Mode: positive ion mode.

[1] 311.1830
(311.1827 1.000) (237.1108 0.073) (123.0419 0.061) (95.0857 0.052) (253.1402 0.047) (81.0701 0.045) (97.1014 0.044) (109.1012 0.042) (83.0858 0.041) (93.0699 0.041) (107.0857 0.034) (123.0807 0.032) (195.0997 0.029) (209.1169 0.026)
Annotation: Tentative composition C15H28NaO5+. Estimated probability 0.67. Observed at 669 s.
Peaks:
  81.0701 C6H9+
  83.0858 C6H11+
  93.0699 C7H9+
  95.0857 C7H11+
  97.1014 C7H13+
  107.0857 C8H11+
  109.1012 C8H13+
  123.0419 C5H8NaO2+
  123.0807 C8H11O+
  195.0997 C9H16NaO3+
  209.1169 C12H17O3+
  237.1108 C11H18NaO4+ loss of C4H10O
  253.1402 C12H22NaO4+ loss of C3H6O
  311.1827 C15H28NaO5+ precursor

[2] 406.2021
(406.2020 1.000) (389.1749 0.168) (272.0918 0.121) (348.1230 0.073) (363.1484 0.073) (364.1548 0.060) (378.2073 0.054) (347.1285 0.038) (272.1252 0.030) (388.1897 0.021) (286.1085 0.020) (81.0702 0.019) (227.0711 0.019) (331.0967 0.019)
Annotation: Losses from the precursor: NH3 to 389.1749, CO to 378.2073, C3H6 to 364.1548, C3H9N to 347.1285. Candidate ion formulas, none certain: C25H28NO4+ (score 0.69, explains 85%); C17H32N3O6S+ (score 0.30, explains 90%). Assuming C25H28NO4+: fragment formulas: 389.1749 C25H25O4+, 388.1897 C25H26NO3+, 378.2073 C24H28NO3+, 364.1548 C22H22NO4+, 348.1230 C21H18NO4+, 347.1285 C22H19O4+, 286.1085 C16H16NO4+, 272.0918 C15H14NO4+, 227.0711 C14H11O3+, 81.0702 C6H9+. Observed at 683 s.

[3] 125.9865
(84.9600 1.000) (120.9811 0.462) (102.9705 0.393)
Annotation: Probably not a sample metabolite as such: calcium adduct ion, CaC3H4NO2+. Estimated probability 0.65. Observed at 665 s.

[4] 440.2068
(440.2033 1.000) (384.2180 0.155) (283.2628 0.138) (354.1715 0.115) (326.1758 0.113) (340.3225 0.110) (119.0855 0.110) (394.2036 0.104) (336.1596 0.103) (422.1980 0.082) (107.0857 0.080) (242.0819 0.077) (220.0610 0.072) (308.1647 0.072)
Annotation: Losses from the precursor: H2O to 422.1980, C5H8O4 to 308.1647. Small ions: 119.0855 C9H11+, 107.0857 C8H11+. Observed at 673 s.

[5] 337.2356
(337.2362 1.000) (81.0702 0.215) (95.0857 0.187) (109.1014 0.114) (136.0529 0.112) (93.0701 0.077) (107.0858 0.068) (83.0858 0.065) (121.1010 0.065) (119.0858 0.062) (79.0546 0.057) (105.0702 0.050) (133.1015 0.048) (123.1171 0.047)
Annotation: Tentative composition C20H33O4+. A better scan would help confirm this. Estimated probability 0.52. Observed at 679 s.
Peaks:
  79.0546 C6H7+
  81.0702 C6H9+
  83.0858 C6H11+
  93.0701 C7H9+
  95.0857 C7H11+
  105.0702 C8H9+
  107.0858 C8H11+
  109.1014 C8H13+
  119.0858 C9H11+
  121.1010 C9H13+
  123.1171 C9H15+
  133.1015 C10H13+
  136.0529 C8H8O2+•
  337.2362 C20H33O4+ precursor

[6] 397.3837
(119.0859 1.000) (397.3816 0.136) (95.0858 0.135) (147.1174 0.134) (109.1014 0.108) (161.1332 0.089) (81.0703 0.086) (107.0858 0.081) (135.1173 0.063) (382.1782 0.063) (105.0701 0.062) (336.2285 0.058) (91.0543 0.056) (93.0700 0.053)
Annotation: Tentative composition C29H49+. Estimated probability 0.51. Observed at 671 s.
Peaks:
  81.0703 C6H9+
  91.0543 C7H7+
  93.0700 C7H9+
  95.0858 C7H11+
  105.0701 C8H9+
  107.0858 C8H11+
  109.1014 C8H13+
  119.0859 C9H11+
  135.1173 C10H15+
  147.1174 C11H15+
  161.1332 C12H17+
  397.3816 C29H49+ precursor

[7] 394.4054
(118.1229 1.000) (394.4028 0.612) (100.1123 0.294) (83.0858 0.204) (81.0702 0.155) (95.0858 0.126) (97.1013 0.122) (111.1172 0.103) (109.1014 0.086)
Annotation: Tentative composition C26H52NO+. Estimated probability 0.72. Observed at 680 s.
Peaks:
  81.0702 C6H9+
  83.0858 C6H11+
  95.0858 C7H11+
  97.1013 C7H13+
  100.1123 C6H14N+
  109.1014 C8H13+
  111.1172 C8H15+
  118.1229 C6H16NO+
  394.4028 C26H52NO+ precursor

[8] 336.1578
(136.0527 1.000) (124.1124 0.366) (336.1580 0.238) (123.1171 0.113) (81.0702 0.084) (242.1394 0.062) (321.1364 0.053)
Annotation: Tentative composition C15H27ClNO5+. Estimated probability 0.50. Observed at 677 s.
Chance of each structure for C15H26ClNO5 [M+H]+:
  CC1(C)CC(OC(=O)CCC(=O)O)CC(C)(C)N1OCCCl (in silico) (0.15)
  something else (0.85)
Peaks:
  81.0702 C6H9+
  123.1171 C9H15+
  124.1124 C8H14N+
  136.0527 C5H11ClNO+
  242.1394 C12H20NO4+ loss of C3H7ClO
  336.1580 C15H27ClNO5+ precursor

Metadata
Species: Solanum lycopersicum
Mass spectrometer: Q Exactive
Extract: moist swab (50% ethanol)
Method: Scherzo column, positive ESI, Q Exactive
Material: Surface
Title: Tomato Endophyte Positive Mode
